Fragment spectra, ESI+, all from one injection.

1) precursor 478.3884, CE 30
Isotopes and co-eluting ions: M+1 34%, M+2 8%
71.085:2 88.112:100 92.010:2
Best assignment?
The ion is C29H52NO4+. (p = 0.91). tR 1209 s.
Assigned peaks: 88.112 = C5H14N+

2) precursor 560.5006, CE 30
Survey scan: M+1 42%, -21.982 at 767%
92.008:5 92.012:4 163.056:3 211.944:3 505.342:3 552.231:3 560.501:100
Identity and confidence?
The ion is C34H67NNaO3+. Another ion of the same compound would help confirm this. tR 1211 s.

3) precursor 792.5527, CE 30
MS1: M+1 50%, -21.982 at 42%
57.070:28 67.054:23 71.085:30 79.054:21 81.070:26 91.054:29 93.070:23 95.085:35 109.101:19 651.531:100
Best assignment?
The ion is C45H79NO8P+. (p = 1.00). tR 1211 s.
Assigned peaks: 57.070 = C4H9+; 67.054 = C5H7+; 71.085 = C5H11+; 79.054 = C6H7+; 81.070 = C6H9+; 91.054 = C7H7+; 93.070 = C7H9+; 95.085 = C7H11+; 109.101 = C8H13+

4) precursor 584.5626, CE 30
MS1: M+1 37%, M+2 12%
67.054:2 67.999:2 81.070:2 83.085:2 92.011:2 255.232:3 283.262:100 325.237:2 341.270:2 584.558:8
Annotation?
Tentative composition C36H74NO4+. A better scan would help confirm this. (p = 0.73). tR 1213 s.
Assigned peaks: 283.262 = C18H35O2+; 584.558 = C36H74NO4+ (precursor)

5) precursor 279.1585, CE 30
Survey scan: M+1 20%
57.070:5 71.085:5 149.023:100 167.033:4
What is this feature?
[M+H]+ of C16H22O4; best candidate, uncertain: MEHP, CCCCC(CC)COC(=O)c1ccccc1C(=O)O. (p = 0.66). tR 1217 s.
Candidates for C16H22O4 [M+H]+, with the chance of each: MEHP, CCCCC(CC)COC(=O)c1ccccc1C(=O)O, p=0.66; Octyl hydrogen phthalate, CCCCCCCCOC(=O)c1ccccc1C(=O)O, p=0.04; something else, p=0.30
Assigned peaks: 57.070 = C4H9+; 71.085 = C5H11+; 149.023 = C8H5O3+

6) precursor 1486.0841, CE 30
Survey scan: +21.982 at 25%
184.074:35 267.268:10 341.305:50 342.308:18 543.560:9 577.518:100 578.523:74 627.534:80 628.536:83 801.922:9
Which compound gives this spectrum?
Not annotated. tR 1219 s.

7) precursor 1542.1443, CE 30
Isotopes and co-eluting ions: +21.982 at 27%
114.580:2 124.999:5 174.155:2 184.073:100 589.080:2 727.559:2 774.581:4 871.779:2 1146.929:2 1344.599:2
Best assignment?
Probably PC 34:1, C42H82NO8P, as [2M+Na]+. Another ion of the same compound would help confirm this. (p = 0.85). tR 1220 s.

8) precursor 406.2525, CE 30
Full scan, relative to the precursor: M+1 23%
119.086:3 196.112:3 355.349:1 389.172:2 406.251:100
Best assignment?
[M+H]+ of C30H31N; best candidate, uncertain: diAMS, CC(C)(c1ccccc1)c1ccc(Nc2ccc(C(C)(C)c3ccccc3)cc2)cc1. (p = 0.60). tR 1220 s.
Candidates for C30H31N [M+H]+, with the chance of each: diAMS, CC(C)(c1ccccc1)c1ccc(Nc2ccc(C(C)(C)c3ccccc3)cc2)cc1, p=0.60; CC(C)(c1ccccc1)c1ccc(Nc2cccc(C(C)(C)c3ccccc3)c2)cc1, p=0.10; Cc1ccc(C(C)c2ccc(Nc3ccc(C(C)c4ccc(C)cc4)cc3)cc2)cc1, p=0.04; something else, p=0.26
Assigned peaks: 119.086 = C9H11+; 196.112 = C14H14N+; 406.251 = C30H32N+ (precursor)

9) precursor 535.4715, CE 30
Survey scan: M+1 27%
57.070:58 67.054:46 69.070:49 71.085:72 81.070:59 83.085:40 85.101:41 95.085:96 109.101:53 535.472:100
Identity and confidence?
Likely formula C34H64O5 ([M+H-H2O]+, ion C34H63O4+). Likely class: Glycerolipids. (p = 0.79). tR 1225 s.
Assigned peaks: 57.070 = C4H9+; 67.054 = C5H7+; 69.070 = C5H9+; 71.085 = C5H11+; 81.070 = C6H9+; 83.085 = C6H11+; 85.101 = C6H13+; 95.085 = C7H11+; 109.101 = C8H13+; 535.472 = C34H63O4+ (precursor)

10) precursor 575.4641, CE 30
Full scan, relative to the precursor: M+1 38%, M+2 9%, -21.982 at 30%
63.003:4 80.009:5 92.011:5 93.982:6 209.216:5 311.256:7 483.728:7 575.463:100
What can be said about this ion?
The ion is C34H64NaO5+. Another ion of the same compound would help confirm this. tR 1226 s.

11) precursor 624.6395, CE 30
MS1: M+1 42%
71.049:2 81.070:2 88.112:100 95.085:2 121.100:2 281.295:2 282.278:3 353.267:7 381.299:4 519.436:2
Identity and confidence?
Small ions: 88.112 C5H14N+. Formula candidates: C39H82N3O2+ 0.46. tR 1231 s.

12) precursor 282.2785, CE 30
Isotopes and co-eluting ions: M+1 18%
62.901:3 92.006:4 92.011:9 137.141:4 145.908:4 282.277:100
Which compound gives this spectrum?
Tentative composition C18H36NO+. Possibly formed in the source. tR 1231 s.

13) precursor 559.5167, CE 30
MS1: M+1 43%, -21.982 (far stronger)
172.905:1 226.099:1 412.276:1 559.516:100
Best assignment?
The ion is C34H68N2NaO2+. Another ion of the same compound would help confirm this. tR 1232 s.

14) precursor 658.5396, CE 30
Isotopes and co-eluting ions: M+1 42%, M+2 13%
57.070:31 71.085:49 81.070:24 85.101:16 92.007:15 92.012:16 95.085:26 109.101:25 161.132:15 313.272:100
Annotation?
Tentative composition C41H72NO5+. (p = 0.70). tR 1234 s.
Assigned peaks: 57.070 = C4H9+; 71.085 = C5H11+; 81.070 = C6H9+; 85.101 = C6H13+; 95.085 = C7H11+; 109.101 = C8H13+; 161.132 = C12H17+; 313.272 = C19H37O3+

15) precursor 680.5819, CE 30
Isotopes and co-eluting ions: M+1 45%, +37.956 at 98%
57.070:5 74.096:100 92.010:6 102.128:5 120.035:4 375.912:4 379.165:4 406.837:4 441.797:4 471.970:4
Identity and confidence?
Small ions: 74.096 C4H12N+. Formula candidates: C41H78NO6+ 0.68. tR 1234 s.

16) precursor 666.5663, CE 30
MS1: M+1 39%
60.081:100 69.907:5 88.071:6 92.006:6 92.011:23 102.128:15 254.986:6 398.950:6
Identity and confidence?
Small ions: 102.128 C6H16N+, 60.081 C3H10N+. tR 1235 s.

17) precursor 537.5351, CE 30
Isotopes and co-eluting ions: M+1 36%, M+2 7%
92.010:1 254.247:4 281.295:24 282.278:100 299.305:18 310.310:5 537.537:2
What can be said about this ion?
[M+H]+ of C34H68N2O2; a weak lead is N-[2-(hexadecanoylamino)ethyl]hexadecanamide, CCCCCCCCCCCCCCCC(=O)NCCNC(=O)CCCCCCCCCCCCCCC or something close to it. Likely class: Fatty Acyls. (p = 0.57). tR 1235 s.
Candidates for C34H68N2O2 [M+H]+, with the chance of each: N-[2-(hexadecanoylamino)ethyl]hexadecanamide, CCCCCCCCCCCCCCCC(=O)NCCNC(=O)CCCCCCCCCCCCCCC, p=0.57; 2-hexyl-N-[2-(2-hexyldecanoylamino)ethyl]decanamide, CCCCCCCCC(CCCCCC)C(=O)NCCNC(=O)C(CCCCCC)CCCCCCCC, p=0.04; something else, p=0.39
Assigned peaks: 254.247 = C16H32NO+; 281.295 = C18H37N2+; 282.278 = C18H36NO+; 299.305 = C18H39N2O+; 310.310 = C20H40NO+; 537.537 = C34H69N2O2+ (precursor)

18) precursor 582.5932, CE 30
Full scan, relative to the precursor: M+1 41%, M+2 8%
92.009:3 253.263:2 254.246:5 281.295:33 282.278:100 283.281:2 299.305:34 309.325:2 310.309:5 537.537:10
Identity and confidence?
[M+NH4]+ of C36H72N2O2; a weak lead is N-[2-(hexadecanoylamino)ethyl]octadecanamide, CCCCCCCCCCCCCCCCCC(=O)NCCNC(=O)CCCCCCCCCCCCCCC or something close to it. (p = 0.64). tR 1237 s.
Candidates for C36H72N2O2 [M+NH4]+, with the chance of each: N-[2-(hexadecanoylamino)ethyl]octadecanamide, CCCCCCCCCCCCCCCCCC(=O)NCCNC(=O)CCCCCCCCCCCCCCC, p=0.64; something else, p=0.36
Assigned peaks: 254.246 = C16H32NO+; 281.295 = C18H37N2+; 282.278 = C18H36NO+; 299.305 = C18H39N2O+; 310.309 = C20H40NO+

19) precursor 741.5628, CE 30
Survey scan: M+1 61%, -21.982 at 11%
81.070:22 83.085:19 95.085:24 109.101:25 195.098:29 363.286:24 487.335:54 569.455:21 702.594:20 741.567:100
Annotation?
Small ions: 109.101 C8H13+, 95.085 C7H11+, 83.085 C6H11+, 81.070 C6H9+. tR 1238 s.

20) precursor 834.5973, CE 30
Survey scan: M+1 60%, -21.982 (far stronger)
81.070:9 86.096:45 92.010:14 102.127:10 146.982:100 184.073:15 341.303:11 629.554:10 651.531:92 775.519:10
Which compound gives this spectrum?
Likely formula C46H86NO8P ([M+Na]+, ion C46H86NNaO8P+). (p = 0.79). tR 1238 s.
Assigned peaks: 81.070 = C6H9+; 86.096 = C5H12N+; 92.010 = C3H3NNaO+; 102.127 = C6H16N+; 146.982 = C2H5NaO4P+; 341.303 = C21H41O3+

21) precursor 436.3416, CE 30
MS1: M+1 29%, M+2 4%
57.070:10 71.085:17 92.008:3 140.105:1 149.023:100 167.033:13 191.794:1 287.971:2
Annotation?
Likely formula C26H42O4 ([M+NH4]+, ion C26H46NO4+). (p = 0.93). tR 1240 s.
Candidates for C26H42O4 [M+NH4]+, with the chance of each: Dinonyl phthalate, CCCCCCCCCOC(=O)c1ccccc1C(=O)OCCCCCCCCC, p=0.11; Octyl decyl phthalate, CCCCCCCCCCOC(=O)c1ccccc1C(=O)OCCCCCCCC, p=0.05; 1-O-heptyl 2-O-undecyl benzene-1,2-dicarboxylate, CCCCCCCCCCCOC(=O)c1ccccc1C(=O)OCCCCCCC, p=0.04; bis(2-ethylheptyl) benzene-1,2-dicarboxylate, CCCCCC(CC)COC(=O)c1ccccc1C(=O)OCC(CC)CCCCC, p=0.03; something else, p=0.77
Assigned peaks: 57.070 = C4H9+; 71.085 = C5H11+; 149.023 = C8H5O3+; 167.033 = C8H7O4+

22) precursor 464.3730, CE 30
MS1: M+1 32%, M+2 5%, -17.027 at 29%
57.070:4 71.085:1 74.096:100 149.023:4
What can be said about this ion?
Tentative composition C28H50NO4+. (p = 0.78). tR 1242 s.
Assigned peaks: 74.096 = C4H12N+; 149.023 = C8H5O3+

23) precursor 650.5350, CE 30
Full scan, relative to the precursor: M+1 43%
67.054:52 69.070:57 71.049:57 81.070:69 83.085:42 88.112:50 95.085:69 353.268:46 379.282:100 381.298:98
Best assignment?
The ion is C39H72NO6+. Likely class: Glycerolipids. (p = 0.96). tR 1243 s.
Assigned peaks: 67.054 = C5H7+; 69.070 = C5H9+; 71.049 = C4H7O+; 81.070 = C6H9+; 83.085 = C6H11+; 95.085 = C7H11+; 353.268 = C21H37O4+; 381.298 = C23H41O4+

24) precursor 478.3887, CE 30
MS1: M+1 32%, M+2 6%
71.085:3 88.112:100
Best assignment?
Tentative composition C29H52NO4+. (p = 0.81). tR 1243 s.
Assigned peaks: 88.112 = C5H14N+

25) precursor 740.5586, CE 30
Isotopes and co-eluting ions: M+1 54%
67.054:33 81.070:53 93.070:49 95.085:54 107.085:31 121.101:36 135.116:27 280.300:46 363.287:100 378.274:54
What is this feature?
The ion is C42H79NO7P+. (p = 0.91). tR 1244 s.
Assigned peaks: 67.054 = C5H7+; 81.070 = C6H9+; 93.070 = C7H9+; 95.085 = C7H11+; 107.085 = C8H11+; 121.101 = C9H13+; 135.116 = C10H15+; 280.300 = C19H38N+; 378.274 = C23H38O4+•

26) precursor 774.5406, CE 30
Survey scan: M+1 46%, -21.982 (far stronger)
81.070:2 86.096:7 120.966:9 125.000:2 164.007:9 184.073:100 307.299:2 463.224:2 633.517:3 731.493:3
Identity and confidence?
Tentative composition C43H78NNaO7P+. Another ion of the same compound would help confirm this. (p = 0.85). tR 1245 s.
Assigned peaks: 86.096 = C5H12N+; 164.007 = C2H8NNaO4P+

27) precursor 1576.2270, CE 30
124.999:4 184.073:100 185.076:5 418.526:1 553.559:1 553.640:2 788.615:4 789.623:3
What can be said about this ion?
Probably PC 36:1, C44H86NO8P, as [2M+H]+. Another ion of the same compound would help confirm this. (p = 0.88). tR 1246 s.
Assigned peaks: 184.073 = C5H15NO4P+

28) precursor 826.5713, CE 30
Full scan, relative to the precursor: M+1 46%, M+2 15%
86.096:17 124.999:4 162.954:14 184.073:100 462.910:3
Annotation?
Probably PC 36:1, C44H86NO8P, as [M+K]+. Another ion of the same compound would help confirm this. (p = 0.87). tR 1247 s.
Assigned peaks: 86.096 = C5H12N+

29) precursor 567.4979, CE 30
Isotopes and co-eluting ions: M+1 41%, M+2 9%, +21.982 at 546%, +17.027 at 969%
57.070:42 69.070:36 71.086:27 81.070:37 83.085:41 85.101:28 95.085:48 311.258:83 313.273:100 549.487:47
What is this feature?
Likely formula C35H66O5 ([M+H]+, ion C35H67O5+). (p = 1.00). tR 1251 s.
Assigned peaks: 57.070 = C4H9+; 69.070 = C5H9+; 71.086 = C5H11+; 81.070 = C6H9+; 83.085 = C6H11+; 85.101 = C6H13+; 95.085 = C7H11+; 311.258 = C19H35O3+; 313.273 = C19H37O3+; 549.487 = C35H65O4+

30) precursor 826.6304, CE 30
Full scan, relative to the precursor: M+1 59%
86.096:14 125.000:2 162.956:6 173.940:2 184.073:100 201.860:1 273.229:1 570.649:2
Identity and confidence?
Tentative composition C47H89NO8P+. (p = 0.87). tR 1251 s.
Assigned peaks: 86.096 = C5H12N+; 184.073 = C5H15NO4P+

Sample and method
Source: Mus musculus
Instrument: Thermo Q Exactive Orbitrap
Time: 96 h
Genotype: wild type
Dose: 100 uM
Treatment: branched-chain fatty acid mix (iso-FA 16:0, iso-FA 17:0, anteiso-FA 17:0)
Strain: 3T3-L1
Material: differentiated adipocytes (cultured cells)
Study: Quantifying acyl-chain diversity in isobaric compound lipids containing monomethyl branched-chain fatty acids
